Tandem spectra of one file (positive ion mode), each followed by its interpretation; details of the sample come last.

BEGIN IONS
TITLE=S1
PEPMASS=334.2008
272.163 6 C17H22NO2+ (loss of C2H6O2)
287.185 5
288.196 2
316.190 100 C19H26NO3+ (loss of H2O)
317.195 20
334.201 19 precursor
END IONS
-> Ion C19H28NO4+, likely [M+H]+ of C19H27NO4; structure open. Observed at 194 s.
Chance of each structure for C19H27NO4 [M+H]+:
0.50 Drotebanol, COc1ccc2c(c1OC)C13CCN(C)C(C2)C1(O)CCC(O)C3
0.04 COc1cc2c(cc1OC)C1CC(=O)C(CC(C)(C)O)CN1CC2
0.46 other

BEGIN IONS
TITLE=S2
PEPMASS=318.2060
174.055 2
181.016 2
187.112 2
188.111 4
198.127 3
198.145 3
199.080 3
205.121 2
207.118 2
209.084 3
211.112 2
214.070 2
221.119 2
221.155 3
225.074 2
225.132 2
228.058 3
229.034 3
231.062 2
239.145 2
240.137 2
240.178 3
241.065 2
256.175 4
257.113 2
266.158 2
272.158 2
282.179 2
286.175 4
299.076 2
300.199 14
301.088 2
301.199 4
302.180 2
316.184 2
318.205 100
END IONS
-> Ion formula probably C19H28NO3+. Observed at 200 s.

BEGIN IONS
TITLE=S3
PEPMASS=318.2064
175.074 1
183.106 1
187.119 1
198.126 3
199.136 2
221.118 1
223.112 1
241.009 1
243.106 1
258.082 1
281.135 1
286.183 1
287.190 1
298.177 1
299.191 1
300.195 19 C19H26NO2+ (loss of H2O)
301.198 6
302.203 1
303.176 1
316.191 1
318.206 100 precursor
END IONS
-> The ion is C19H28NO3+. This scan alone may not settle the call. Observed at 204 s.

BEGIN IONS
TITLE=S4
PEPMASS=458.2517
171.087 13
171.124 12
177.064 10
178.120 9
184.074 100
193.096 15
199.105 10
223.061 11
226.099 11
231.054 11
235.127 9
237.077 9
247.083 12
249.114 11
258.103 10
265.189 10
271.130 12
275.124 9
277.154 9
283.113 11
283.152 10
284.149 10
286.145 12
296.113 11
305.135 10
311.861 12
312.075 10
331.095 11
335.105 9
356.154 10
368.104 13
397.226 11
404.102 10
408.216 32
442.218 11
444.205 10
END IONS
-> No confident match or formula. Observed at 218 s.

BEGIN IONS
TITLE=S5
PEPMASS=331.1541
163.069 4
179.104 3
183.082 6
184.126 3
185.101 3
187.077 8
188.080 6
189.125 3
195.085 4
197.094 10
207.118 10
209.098 12
210.102 6
212.081 6
213.103 4
218.124 3
220.090 7
223.081 6
223.158 4
224.119 13 C16H16O+•
225.093 21
225.129 47
226.093 5
226.129 8
227.099 3
229.123 5 C15H17O2+ (loss of C4H6O3)
235.122 4
239.109 7
239.133 3
241.087 3
241.119 4
251.144 6
252.115 9
267.138 100 C18H19O2+ (loss of CH2O2 + H2O)
268.143 25
286.145 4
END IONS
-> The ion is C19H23O5+. This scan alone may not settle the call. Observed at 224 s.

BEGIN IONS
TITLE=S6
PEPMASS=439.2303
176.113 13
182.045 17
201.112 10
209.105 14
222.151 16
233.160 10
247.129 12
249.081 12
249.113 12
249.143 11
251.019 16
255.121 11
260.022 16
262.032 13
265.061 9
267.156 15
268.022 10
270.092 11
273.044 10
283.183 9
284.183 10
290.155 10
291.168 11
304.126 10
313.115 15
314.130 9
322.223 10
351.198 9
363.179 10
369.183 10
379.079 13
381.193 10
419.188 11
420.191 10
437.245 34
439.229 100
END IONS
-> Ion formula probably C21H36NaO8+. This scan alone may not settle the call. Some main peaks are unassigned, so the spectrum may be mixed. Observed at 231 s.

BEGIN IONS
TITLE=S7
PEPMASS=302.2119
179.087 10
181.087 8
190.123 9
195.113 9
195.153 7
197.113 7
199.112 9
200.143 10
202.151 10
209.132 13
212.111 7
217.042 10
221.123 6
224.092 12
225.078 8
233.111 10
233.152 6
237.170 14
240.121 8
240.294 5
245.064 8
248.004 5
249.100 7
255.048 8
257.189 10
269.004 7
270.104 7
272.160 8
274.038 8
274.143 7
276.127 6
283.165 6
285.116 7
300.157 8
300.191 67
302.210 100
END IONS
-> Ion formula probably C19H28NO2+. This scan alone may not settle the call. Observed at 237 s.

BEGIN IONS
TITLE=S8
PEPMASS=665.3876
201.139 8
212.159 7
235.097 7 C13H15O4+
235.170 20 C15H23O2+
257.153 7 C17H21O2+
267.168 7
273.183 7
281.100 7
283.166 7
286.218 7
309.210 12
316.182 7
341.161 8
358.172 8
362.173 7
374.233 7
377.216 7 C18H33O8+
403.296 11
421.305 10
422.306 11
431.290 7
447.173 7
449.305 9
467.312 9
468.313 15
485.329 11 C23H49O10+ (loss of C13H8O)
503.335 100 C30H47O6+ (loss of C6H10O5)
504.340 31
505.341 9
515.121 7
527.126 7
566.307 8
584.247 8
630.135 7
632.191 7
663.341 7
END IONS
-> Ion formula probably C36H57O11+. This scan alone may not settle the call. Observed at 241 s.
Chance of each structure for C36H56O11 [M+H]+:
0.09 CC1CCC2(C(=O)OC3OC(CO)C(O)C(O)C3O)CCC3(C)C(=CCC4C5(C)CC(O)C(O)C(C)(C=O)C5CCC43C)C2C1(C)O
0.03 CC1(C)CCC2(C(=O)OC3OC(CO)C(O)C(O)C3O)CCC3(C)C(=CCC4C5(C)CC(O)C(O)C(C)(C=O)C5CCC43C)C2C1O
0.88 other

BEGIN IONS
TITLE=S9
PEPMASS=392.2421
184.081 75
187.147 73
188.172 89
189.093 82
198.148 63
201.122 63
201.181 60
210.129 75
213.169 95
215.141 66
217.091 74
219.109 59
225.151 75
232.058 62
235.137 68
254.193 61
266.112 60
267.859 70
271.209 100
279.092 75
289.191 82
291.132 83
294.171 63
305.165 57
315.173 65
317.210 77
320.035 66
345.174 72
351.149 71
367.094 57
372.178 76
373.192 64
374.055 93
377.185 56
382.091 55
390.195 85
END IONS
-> Ion formula probably C22H34NO5+. Some main peaks are unassigned, so the spectrum may be mixed. Observed at 245 s.

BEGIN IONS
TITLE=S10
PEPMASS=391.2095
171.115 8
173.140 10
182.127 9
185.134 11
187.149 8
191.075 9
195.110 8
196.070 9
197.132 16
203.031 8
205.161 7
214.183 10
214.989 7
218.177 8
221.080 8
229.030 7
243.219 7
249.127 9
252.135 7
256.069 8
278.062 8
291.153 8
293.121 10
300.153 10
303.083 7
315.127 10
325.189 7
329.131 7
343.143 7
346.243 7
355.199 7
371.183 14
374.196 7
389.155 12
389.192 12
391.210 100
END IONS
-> Ion formula probably C20H32NaO6+. This scan alone may not settle the call. Observed at 246 s.

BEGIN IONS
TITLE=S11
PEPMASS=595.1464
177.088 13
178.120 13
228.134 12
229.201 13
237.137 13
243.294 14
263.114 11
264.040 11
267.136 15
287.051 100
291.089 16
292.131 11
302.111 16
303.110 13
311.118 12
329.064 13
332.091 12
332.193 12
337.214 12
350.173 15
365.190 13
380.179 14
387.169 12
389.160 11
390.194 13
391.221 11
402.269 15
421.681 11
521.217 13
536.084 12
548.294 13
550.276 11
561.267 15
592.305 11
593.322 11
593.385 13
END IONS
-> The ion is C30H27O13+. This scan alone may not settle the call. Observed at 247 s.

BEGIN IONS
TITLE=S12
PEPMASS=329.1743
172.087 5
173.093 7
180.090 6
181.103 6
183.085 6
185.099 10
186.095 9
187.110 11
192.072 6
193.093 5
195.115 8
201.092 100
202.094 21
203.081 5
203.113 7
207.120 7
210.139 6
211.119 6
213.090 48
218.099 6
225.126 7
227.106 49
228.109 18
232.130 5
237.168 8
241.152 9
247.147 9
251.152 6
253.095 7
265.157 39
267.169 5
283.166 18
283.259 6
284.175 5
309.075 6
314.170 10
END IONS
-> Ion C20H25O4+, likely [M+H]+ of C20H24O4; structure open. Observed at 255 s.

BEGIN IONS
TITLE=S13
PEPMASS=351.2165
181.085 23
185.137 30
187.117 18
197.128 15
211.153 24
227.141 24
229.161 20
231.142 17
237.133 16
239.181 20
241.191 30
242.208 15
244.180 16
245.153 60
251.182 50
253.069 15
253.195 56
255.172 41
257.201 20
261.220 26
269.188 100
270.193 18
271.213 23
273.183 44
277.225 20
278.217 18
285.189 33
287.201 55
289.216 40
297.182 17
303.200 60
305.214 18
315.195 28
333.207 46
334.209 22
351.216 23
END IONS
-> The ion is C20H31O5+. Observed at 261 s.

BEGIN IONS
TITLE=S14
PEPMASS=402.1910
197.095 2
199.075 6 C13H11O2+
200.076 2
238.133 6
245.147 2
253.159 23 C18H21O+ (loss of C4H7NO5)
254.161 2
255.171 3
281.151 7
299.164 100 C19H23O3+ (loss of C3H5NO3)
300.165 18
327.160 6
328.159 2
345.163 3
END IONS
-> Ion formula probably C22H28NO6+. This scan alone may not settle the call. Observed at 263 s.

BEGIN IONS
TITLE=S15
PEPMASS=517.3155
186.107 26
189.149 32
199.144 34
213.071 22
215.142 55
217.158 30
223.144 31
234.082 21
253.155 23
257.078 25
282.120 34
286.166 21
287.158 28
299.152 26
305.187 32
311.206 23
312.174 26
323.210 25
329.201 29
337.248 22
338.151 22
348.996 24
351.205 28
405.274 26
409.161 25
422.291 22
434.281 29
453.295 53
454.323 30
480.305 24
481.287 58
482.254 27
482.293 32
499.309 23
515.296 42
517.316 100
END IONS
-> The ion is C30H45O7+. This scan alone may not settle the call. Some main peaks are unassigned, so the spectrum may be mixed. Observed at 265 s.

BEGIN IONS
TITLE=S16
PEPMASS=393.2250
169.058 6
177.092 76 C11H13O2+
178.088 13
179.108 8
185.099 9
190.138 7
207.099 30 C10H16NaO3+ (loss of C10H18O3)
208.101 7
211.112 5 C15H15O+ (loss of C5H19NaO5)
221.130 6
228.060 5
231.087 6
233.115 6 C12H18NaO3+ (loss of C8H16O3)
259.145 7
260.085 8
265.144 8 C15H21O4+ (loss of C5H13NaO2)
268.078 5
272.142 6
273.093 6
275.123 6
278.095 6
279.092 6
283.163 7
283.224 8
285.187 8
286.117 8
291.223 7
294.105 6
307.110 5
319.197 7
339.181 10
347.172 6
357.200 7
375.214 7 C20H32NaO5+ (loss of H2O)
391.211 14
393.224 100 precursor
END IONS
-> Ion formula probably C20H34NaO6+. This scan alone may not settle the call. Observed at 268 s.
Chance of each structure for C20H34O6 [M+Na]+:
0.40 6-keto-PGF1a, CCCCCC(O)C=CC1C(O)CC(O)C1CC(=O)CCCCC(=O)O
0.60 other

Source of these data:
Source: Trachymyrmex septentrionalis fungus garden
MS platform: maXis
Extract: dichloromethane/methanol
Method: C18 reversed phase, ESI, maXis Q-TOF
Material: fungus garden
Dataset: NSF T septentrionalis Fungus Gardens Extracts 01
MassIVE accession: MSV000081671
